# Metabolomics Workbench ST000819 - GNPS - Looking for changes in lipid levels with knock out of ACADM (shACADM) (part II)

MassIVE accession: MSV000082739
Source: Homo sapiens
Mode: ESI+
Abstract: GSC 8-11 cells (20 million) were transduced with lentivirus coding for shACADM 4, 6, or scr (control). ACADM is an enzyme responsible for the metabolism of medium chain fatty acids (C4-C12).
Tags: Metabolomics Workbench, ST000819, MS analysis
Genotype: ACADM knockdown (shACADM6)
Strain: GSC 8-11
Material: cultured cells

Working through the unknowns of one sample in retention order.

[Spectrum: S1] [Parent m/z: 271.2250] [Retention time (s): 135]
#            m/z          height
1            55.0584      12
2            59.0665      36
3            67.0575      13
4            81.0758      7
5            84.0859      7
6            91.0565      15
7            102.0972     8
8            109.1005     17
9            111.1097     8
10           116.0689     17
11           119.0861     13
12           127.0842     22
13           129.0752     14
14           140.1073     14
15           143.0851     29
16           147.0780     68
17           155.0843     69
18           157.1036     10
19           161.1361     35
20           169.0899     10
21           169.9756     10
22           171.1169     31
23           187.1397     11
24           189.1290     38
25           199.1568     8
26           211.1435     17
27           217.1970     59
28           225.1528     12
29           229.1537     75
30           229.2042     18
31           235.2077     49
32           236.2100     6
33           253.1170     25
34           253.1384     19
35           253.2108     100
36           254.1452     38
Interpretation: Tentative composition C16H31O3+. This scan alone may not settle the call.

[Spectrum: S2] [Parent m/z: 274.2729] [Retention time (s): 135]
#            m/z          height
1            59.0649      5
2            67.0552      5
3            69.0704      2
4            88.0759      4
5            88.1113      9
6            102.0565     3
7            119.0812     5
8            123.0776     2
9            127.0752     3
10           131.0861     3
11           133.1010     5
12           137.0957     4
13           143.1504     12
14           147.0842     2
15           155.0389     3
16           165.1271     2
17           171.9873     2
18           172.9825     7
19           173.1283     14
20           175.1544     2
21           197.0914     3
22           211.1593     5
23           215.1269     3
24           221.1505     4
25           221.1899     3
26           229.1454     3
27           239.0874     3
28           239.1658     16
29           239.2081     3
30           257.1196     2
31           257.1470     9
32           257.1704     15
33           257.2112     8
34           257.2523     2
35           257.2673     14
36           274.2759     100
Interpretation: Low-mass fragments fit 88.1113 C5H14N+, 88.0759 C4H10NO+, 69.0704 C5H9+, 67.0552 C5H7+. No formula scored well. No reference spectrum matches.

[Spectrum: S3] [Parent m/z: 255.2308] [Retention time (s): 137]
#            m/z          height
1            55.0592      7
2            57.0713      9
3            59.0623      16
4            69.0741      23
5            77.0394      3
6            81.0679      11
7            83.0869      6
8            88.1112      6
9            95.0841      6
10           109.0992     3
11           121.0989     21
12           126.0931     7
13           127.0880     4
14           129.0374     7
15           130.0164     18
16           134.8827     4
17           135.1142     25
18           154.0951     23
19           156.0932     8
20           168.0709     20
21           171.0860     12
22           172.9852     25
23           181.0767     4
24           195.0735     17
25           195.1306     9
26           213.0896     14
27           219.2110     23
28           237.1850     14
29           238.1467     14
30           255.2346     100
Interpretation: Mass differences fit 2 H2O to 219.2110. No formula scored well. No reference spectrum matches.

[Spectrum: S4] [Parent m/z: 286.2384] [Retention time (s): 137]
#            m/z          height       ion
1            55.0558      3
2            59.0631      12
3            67.0558      5
4            71.0870      2
5            81.0727      4
6            88.1130      6            C5H14N+ (C11H18O3 lost)
7            93.0725      3
8            100.0778     3
9            107.0857     3
10           109.1022     5            C8H13+ (C8H19NO3 lost)
11           119.0840     3
12           121.1018     5            C9H13+ (C7H19NO3 lost)
13           127.1095     3
14           131.0858     6            C10H11+ (C6H21NO3 lost)
15           135.0834     4
16           141.1255     7
17           145.1001     3
18           149.1359     5
19           153.1239     2
20           155.1415     6
21           167.1054     3
22           169.1602     3
23           173.1330     2
24           191.1805     3
25           205.1944     5            C15H25+ (CH7NO3 lost)
26           223.2001     4
27           233.1877     7
28           251.1181     2
29           251.1651     5
30           251.2005     51           C16H27O2+ (H2O + NH3 lost)
31           268.2652     19
32           268.2865     3
33           269.1720     6
34           269.2099     100          C16H29O3+ (NH3 lost)
35           269.2477     2
36           286.2393     44           C16H32NO3+ precursor
Interpretation: Tentative composition C16H32NO3+. Confidence 0.80.

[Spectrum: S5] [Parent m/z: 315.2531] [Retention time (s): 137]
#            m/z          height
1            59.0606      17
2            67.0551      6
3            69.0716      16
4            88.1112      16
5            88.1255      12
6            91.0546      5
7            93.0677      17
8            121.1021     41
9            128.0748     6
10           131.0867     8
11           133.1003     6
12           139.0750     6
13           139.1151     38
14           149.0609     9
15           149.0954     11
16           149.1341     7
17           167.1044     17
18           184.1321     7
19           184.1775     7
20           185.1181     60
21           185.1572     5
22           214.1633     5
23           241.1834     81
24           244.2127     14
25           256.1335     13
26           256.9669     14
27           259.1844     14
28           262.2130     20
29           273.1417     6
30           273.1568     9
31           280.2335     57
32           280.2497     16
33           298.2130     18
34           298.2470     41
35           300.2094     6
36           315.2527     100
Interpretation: Ion formula C18H35O4+; adduct and structure open.

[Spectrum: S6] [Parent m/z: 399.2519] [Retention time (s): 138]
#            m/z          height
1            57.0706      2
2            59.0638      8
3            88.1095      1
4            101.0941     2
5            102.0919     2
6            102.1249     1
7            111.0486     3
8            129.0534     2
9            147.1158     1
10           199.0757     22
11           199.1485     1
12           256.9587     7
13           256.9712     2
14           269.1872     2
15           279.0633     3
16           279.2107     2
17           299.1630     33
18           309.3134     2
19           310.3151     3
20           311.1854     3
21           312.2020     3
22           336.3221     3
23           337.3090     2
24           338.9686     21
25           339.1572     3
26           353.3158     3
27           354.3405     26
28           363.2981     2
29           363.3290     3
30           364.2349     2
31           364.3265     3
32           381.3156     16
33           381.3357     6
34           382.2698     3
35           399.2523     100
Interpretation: Tentatively Tri(butoxyethyl)phosphate, CCCCOCCOP(=O)(OCCOCCCC)OCCOCCCC or a related isomer (C18H39O7P, [M+H]+).

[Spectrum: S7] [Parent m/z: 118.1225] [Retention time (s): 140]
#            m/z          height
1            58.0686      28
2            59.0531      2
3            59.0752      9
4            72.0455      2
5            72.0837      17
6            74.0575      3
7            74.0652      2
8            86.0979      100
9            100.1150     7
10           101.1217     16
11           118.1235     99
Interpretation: Tentative composition C6H16NO+. Another ion of the same compound would help confirm this. Much of the strong signal is not assigned to this ion.

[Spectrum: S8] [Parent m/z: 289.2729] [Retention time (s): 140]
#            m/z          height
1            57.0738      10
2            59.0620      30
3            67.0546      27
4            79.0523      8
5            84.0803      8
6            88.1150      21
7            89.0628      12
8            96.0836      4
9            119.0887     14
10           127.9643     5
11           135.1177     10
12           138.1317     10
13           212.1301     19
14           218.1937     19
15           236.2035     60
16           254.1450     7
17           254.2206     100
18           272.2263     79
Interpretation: Tentative composition C17H37O3+. This spectrum alone may not be enough to confirm it.

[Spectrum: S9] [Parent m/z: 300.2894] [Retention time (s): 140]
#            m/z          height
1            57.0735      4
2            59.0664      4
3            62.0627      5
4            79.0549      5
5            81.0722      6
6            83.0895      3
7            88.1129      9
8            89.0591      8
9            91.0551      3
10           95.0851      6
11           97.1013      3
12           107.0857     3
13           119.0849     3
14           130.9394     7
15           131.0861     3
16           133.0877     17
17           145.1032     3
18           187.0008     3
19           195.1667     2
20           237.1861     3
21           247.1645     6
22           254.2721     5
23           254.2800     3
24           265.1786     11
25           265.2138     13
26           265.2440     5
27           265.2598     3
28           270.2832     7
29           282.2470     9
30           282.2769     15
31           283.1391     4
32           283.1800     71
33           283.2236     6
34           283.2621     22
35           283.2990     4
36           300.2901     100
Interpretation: Ion formula C18H38NO2+; adduct and structure open.

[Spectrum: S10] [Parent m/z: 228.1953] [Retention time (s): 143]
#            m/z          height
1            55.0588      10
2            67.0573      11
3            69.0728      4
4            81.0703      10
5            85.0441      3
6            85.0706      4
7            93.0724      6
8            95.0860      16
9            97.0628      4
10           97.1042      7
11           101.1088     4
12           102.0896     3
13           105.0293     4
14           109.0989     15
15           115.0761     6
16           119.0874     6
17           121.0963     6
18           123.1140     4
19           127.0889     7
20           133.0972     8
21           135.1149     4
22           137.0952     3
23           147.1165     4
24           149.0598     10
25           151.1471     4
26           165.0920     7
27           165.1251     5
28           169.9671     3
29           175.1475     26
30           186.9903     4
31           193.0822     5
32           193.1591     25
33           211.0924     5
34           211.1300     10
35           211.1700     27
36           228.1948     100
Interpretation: Ion formula C13H26NO2+; adduct and structure open. This scan alone may not settle the call.

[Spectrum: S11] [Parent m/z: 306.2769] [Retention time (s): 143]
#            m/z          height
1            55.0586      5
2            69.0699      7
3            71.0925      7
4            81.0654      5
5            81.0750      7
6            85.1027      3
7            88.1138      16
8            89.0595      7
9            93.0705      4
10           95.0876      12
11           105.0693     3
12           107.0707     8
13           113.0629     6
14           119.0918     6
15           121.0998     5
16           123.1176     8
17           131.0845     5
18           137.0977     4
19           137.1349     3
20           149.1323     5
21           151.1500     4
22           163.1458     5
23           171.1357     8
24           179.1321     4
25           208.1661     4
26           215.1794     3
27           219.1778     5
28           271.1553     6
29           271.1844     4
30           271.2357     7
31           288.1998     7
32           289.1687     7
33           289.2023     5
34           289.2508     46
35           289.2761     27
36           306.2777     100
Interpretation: Tentative composition C20H36NO+.

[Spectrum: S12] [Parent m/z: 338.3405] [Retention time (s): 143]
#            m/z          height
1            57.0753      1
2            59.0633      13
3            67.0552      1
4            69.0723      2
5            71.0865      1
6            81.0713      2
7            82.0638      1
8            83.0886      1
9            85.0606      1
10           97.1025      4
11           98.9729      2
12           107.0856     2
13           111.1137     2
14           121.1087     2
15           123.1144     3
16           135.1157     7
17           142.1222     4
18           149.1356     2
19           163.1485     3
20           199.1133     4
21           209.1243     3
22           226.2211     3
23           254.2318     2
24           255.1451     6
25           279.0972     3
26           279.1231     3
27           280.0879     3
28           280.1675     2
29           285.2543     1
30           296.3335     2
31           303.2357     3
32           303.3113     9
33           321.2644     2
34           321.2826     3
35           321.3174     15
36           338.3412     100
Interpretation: Tentative composition C22H44NO+.

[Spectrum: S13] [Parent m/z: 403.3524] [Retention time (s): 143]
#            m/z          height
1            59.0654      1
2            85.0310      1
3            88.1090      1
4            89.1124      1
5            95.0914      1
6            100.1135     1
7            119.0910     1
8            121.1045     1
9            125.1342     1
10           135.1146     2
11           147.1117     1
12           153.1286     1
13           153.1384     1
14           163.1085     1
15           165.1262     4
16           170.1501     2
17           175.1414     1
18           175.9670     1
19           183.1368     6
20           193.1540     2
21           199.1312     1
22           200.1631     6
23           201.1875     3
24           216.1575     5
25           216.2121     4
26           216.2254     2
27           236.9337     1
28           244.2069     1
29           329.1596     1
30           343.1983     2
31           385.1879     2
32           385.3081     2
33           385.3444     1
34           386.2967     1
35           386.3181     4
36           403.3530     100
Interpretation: Low-mass fragments fit 153.1384 C9H17N2+, 147.1117 C6H15N2O2+. No formula scored well. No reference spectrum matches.

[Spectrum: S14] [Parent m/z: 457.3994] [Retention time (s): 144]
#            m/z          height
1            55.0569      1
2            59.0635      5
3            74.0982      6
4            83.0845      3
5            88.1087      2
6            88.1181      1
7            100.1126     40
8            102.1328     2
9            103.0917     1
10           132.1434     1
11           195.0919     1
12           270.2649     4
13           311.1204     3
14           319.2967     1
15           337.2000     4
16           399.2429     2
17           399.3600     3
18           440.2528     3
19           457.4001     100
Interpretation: Low-mass fragments fit 100.1126 C6H14N+, 83.0845 C6H11+. Ranked ion formulas (unconfirmed): C26H53N2O4+, score 0.41. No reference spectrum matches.

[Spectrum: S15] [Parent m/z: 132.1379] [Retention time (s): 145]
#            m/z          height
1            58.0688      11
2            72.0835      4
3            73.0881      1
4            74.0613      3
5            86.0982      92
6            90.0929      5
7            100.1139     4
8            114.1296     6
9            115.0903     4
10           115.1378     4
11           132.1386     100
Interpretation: Ion formula C7H18NO+; adduct and structure open. This scan alone may not settle the call. Much of the strong signal is not assigned to this ion.
